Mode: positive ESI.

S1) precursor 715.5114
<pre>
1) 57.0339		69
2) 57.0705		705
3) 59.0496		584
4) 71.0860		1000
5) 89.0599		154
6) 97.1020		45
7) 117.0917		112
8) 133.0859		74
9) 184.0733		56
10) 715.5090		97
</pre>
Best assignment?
Formula candidates: C43H71O8+ (93% of fragment height); C41H72NaO8+ (93% of fragment height). Fragments with one fitting formula: 133.0859 C6H13O3+, 117.0917 C6H13O2+, 89.0599 C4H9O2+, 71.0860 C5H11+, 59.0496 C3H7O+, 57.0705 C4H9+, 57.0339 C3H5O+. Possible markers: 89.0599 (polyethylene glycol unit).

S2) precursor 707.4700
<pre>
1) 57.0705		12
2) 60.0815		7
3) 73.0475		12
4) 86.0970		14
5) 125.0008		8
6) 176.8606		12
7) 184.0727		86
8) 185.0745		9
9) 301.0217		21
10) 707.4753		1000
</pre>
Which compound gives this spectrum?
Fragments with one fitting formula: 86.0970 C5H12N+, 60.0815 C3H10N+, 57.0705 C4H9+.

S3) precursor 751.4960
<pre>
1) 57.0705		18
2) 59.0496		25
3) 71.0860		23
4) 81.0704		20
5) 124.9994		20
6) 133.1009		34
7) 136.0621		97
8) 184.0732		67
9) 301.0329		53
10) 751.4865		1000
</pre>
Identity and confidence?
Fragments with one fitting formula: 133.1009 C10H13+, 81.0704 C6H9+, 71.0860 C5H11+, 59.0496 C3H7O+, 57.0705 C4H9+.

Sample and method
Study organism: Rattus norvegicus
Mass spectrometer: Thermo Q Exactive HF-X Orbitrap
Method: positive ion mode, reversed phase HSS T3
Sample: chromatography: Reversed phase; ACQUITY UPLC HSS T3 (100 x 2.1mm,1.8um); material: Rat H9C2 cell line
Data set: The metabolic effects of succinylation and desuccinylation of HADHB at lysine 292
